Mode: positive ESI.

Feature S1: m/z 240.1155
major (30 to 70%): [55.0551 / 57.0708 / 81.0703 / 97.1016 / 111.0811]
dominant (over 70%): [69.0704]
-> Ion formula probably C13H19ClNO+. A better scan would help confirm this. Elutes at 557 s.
Annotated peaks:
  55.0551 C4H7+
  57.0708 C4H9+
  69.0704 C5H9+
  81.0703 C6H9+
  97.1016 C7H13+
  111.0811 C7H11O+

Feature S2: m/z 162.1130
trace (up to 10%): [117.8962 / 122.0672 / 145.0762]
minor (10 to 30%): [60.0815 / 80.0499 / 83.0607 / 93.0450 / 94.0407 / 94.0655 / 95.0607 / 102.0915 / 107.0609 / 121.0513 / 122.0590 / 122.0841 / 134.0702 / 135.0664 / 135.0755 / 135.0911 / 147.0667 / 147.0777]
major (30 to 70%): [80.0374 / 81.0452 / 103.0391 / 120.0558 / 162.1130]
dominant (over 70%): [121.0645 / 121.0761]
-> Ion formula C7H16NO3+; adduct and structure open. Elutes at 562 s.

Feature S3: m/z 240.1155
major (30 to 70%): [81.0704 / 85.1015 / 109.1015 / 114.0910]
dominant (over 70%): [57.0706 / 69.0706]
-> Ion formula probably C13H19ClNO+. Elutes at 562 s.
Annotated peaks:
  57.0706 C4H9+
  69.0706 C5H9+
  81.0704 C6H9+
  85.1015 C6H13+
  109.1015 C8H13+
  114.0910 C6H12NO+

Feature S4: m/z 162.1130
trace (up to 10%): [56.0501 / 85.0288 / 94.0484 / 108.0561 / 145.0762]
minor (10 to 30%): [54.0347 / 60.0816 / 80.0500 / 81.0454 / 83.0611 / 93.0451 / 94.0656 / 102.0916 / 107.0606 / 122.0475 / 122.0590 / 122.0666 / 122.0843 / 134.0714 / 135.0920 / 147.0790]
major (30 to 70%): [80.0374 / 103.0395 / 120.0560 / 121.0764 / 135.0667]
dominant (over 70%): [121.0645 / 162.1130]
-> Ion formula C7H16NO3+; adduct and structure open. Elutes at 563 s.

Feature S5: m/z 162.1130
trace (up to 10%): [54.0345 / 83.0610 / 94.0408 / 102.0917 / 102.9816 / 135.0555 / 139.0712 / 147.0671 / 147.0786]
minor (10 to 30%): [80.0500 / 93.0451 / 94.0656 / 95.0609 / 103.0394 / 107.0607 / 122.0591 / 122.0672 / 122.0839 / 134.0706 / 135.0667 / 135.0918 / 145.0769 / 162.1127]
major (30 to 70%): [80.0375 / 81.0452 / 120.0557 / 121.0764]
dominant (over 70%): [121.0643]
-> Ion formula C7H16NO3+; adduct and structure open. A better scan would help confirm this. Some main peaks are unassigned, so the spectrum may be mixed. Elutes at 567 s.

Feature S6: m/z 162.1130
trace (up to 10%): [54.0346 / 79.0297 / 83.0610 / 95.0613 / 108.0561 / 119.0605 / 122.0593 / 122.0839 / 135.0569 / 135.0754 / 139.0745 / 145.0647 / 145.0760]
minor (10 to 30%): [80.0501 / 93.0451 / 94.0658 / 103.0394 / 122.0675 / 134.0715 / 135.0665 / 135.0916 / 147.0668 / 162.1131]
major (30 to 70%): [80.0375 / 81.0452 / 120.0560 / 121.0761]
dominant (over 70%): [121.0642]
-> Ion formula C7H16NO3+; adduct and structure open. Some main peaks are unassigned, so the spectrum may be mixed. Elutes at 568 s.

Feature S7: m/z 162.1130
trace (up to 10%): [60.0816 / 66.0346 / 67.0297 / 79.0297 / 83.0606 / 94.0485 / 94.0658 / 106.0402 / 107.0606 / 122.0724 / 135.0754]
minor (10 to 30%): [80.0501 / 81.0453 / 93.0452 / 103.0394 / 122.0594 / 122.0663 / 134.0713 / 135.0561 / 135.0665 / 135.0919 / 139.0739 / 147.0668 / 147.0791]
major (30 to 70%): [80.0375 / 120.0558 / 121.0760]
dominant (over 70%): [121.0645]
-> Ion formula C7H16NO3+; adduct and structure open. A better scan would help confirm this. Some main peaks are unassigned, so the spectrum may be mixed. Elutes at 569 s.

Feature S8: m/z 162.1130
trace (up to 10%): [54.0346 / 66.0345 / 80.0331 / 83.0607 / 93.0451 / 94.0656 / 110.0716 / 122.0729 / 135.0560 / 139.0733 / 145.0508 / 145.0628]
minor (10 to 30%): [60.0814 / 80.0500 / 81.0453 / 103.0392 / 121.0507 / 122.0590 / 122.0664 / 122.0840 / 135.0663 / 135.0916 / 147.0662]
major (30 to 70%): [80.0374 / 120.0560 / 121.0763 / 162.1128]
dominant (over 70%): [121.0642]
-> Ion formula C7H16NO3+; adduct and structure open. A better scan would help confirm this. Some main peaks are unassigned, so the spectrum may be mixed. Elutes at 569 s.

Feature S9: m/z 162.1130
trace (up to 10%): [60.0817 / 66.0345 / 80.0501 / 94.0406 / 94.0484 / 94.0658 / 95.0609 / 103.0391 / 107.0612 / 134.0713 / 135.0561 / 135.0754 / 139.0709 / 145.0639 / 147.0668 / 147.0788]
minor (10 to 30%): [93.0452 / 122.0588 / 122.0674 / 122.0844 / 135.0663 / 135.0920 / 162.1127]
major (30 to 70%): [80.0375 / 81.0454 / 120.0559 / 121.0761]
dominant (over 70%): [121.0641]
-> Ion formula C7H16NO3+; adduct and structure open. A better scan would help confirm this. Some main peaks are unassigned, so the spectrum may be mixed. Elutes at 570 s.

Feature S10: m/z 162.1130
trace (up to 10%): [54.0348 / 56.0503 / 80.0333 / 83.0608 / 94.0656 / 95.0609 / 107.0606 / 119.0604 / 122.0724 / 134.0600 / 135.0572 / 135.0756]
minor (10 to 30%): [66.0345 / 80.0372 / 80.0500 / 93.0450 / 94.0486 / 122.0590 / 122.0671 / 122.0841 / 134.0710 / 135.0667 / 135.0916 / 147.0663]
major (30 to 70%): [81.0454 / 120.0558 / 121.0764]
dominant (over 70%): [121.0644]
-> Ion formula C7H16NO3+; adduct and structure open. Some main peaks are unassigned, so the spectrum may be mixed. Elutes at 570 s.

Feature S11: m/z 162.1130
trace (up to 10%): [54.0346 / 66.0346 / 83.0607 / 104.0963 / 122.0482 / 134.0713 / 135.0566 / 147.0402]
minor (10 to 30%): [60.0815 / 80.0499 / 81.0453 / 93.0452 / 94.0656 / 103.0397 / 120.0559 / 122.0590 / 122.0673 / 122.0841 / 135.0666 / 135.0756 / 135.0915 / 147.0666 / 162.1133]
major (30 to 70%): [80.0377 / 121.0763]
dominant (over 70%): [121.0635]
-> Ion formula C7H16NO3+; adduct and structure open. Some main peaks are unassigned, so the spectrum may be mixed. Elutes at 571 s.

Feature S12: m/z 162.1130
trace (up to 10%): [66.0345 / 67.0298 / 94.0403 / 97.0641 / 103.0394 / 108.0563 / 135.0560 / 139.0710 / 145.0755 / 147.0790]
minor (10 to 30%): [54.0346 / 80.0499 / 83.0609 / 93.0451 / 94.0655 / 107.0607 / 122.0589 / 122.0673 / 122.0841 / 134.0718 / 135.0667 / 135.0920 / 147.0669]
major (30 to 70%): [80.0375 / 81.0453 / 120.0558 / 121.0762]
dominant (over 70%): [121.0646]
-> Ion formula C7H16NO3+; adduct and structure open. A better scan would help confirm this. Some main peaks are unassigned, so the spectrum may be mixed. Elutes at 572 s.

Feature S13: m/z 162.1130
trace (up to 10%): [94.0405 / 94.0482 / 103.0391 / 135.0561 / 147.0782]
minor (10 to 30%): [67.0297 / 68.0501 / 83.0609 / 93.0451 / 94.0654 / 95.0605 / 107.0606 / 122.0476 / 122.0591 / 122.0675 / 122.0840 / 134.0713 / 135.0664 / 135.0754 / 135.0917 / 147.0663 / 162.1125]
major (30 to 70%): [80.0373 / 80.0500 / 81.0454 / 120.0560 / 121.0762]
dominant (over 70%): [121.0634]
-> Ion formula C7H16NO3+; adduct and structure open. A better scan would help confirm this. Some main peaks are unassigned, so the spectrum may be mixed. Elutes at 572 s.

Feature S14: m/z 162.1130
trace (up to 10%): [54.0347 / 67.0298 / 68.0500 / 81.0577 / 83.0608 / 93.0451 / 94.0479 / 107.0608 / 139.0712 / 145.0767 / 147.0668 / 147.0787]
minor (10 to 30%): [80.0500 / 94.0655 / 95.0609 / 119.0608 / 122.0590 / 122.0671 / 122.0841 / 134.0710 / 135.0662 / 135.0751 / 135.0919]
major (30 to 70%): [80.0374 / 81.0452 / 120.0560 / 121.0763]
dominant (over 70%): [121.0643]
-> Ion formula C7H16NO3+; adduct and structure open. A better scan would help confirm this. Some main peaks are unassigned, so the spectrum may be mixed. Elutes at 573 s.

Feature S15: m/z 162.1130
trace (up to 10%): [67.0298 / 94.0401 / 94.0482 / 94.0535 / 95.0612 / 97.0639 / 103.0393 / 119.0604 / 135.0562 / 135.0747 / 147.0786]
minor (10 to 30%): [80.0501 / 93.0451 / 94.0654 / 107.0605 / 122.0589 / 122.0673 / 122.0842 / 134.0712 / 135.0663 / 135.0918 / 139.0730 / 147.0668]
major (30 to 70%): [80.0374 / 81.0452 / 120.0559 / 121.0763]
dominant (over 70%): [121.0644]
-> Ion formula C7H16NO3+; adduct and structure open. A better scan would help confirm this. Some main peaks are unassigned, so the spectrum may be mixed. Elutes at 574 s.

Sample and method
Source given for the study: chemicals
Acquired on: Q Exactive Plus
Preparation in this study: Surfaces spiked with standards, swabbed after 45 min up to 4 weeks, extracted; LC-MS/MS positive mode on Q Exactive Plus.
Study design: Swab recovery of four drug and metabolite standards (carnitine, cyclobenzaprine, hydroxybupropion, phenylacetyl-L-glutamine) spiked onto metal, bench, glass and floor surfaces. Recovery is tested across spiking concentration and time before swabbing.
Material: carnitine
Setting: Glass surface
Dose: 50 uM
Time: 45 min
Project: Swabbing Project Massive Documents data
Repository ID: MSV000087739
